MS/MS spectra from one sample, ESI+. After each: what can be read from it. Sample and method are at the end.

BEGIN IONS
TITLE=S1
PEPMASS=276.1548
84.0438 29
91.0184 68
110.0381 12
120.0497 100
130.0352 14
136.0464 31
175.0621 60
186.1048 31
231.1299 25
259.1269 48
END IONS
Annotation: Mass differences fit NH3 to 259.1269. Small ions: 84.0438 C4H6NO+. Observed at 0.6 min.

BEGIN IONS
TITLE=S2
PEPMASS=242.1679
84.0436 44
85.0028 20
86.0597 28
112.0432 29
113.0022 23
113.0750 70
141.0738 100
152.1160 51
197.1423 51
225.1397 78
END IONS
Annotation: Mass differences fit NH3 to 225.1397. Observed at 0.6 min.

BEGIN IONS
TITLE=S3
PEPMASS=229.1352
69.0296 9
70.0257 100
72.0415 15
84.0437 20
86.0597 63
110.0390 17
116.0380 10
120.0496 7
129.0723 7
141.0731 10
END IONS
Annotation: Small ions: 86.0597 C4H8NO+, 84.0437 C4H6NO+. Observed at 0.6 min.

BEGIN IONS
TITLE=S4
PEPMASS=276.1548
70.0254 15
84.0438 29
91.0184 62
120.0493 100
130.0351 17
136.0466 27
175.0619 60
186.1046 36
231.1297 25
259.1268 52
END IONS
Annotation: Mass differences fit NH3 to 259.1268. Small ions: 84.0438 C4H6NO+. Observed at 0.6 min.

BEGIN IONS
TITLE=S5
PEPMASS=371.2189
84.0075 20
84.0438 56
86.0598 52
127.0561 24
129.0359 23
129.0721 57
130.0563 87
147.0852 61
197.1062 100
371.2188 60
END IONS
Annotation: Small ions: 86.0598 C4H8NO+, 84.0438 C4H6NO+, 84.0075 C3H2NO2+. Observed at 0.6 min.

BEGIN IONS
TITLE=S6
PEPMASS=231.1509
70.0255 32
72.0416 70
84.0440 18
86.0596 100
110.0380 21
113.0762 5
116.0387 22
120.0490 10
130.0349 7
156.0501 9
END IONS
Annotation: Small ions: 86.0596 C4H8NO+, 84.0440 C4H6NO+. Observed at 0.7 min.

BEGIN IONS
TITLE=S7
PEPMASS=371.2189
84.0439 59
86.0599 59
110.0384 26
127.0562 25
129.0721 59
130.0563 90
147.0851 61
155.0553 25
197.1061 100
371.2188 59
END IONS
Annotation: Small ions: 86.0599 C4H8NO+, 84.0439 C4H6NO+. Observed at 0.7 min.

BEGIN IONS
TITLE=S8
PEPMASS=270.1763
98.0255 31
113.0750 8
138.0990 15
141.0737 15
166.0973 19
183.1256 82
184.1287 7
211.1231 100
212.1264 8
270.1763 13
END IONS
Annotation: Unknown. Observed at 0.7 min.

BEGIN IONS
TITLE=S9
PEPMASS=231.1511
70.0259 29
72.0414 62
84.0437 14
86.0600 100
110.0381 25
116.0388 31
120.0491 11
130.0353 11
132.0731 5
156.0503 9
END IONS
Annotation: Small ions: 86.0600 C4H8NO+, 84.0437 C4H6NO+. Observed at 0.7 min.

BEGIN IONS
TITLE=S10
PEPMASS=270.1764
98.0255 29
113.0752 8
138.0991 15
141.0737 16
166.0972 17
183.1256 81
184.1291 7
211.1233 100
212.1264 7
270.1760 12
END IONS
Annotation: Not annotated. Observed at 0.7 min.

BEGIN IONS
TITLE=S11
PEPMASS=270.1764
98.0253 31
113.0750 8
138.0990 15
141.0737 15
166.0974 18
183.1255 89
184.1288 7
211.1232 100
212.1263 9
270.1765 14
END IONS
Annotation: Unknown. Observed at 0.7 min.

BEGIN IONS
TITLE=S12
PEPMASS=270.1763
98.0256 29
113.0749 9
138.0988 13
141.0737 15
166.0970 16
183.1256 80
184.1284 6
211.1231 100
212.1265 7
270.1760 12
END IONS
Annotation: Unassigned. Observed at 0.8 min.

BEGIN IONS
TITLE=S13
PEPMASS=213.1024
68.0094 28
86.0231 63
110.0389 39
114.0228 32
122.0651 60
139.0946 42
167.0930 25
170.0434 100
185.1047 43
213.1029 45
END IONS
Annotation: Best ion formula, uncertain: C13H13N2O+. This spectrum alone may not be enough to confirm it. Much of the strong signal is not assigned to this ion. Observed at 0.8 min.

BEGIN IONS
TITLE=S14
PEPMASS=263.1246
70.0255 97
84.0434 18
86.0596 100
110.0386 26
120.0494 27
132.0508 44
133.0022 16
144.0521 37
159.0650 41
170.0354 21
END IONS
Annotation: Small ions: 86.0596 C4H8NO+. Observed at 0.8 min.

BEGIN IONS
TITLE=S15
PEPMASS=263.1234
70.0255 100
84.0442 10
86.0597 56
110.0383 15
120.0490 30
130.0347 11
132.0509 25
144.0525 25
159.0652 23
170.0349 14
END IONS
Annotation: Small ions: 86.0597 C4H8NO+, 84.0442 C4H6NO+. Observed at 0.8 min.

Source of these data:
Species: Paenibacillus
MS platform: impact HD
Study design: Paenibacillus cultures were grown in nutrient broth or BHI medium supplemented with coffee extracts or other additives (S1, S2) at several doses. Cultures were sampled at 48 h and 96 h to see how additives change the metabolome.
Medium: Nutrient Broth
Material: bacterial culture extract
Treatment: coffee extract
Time: 48 h
Project: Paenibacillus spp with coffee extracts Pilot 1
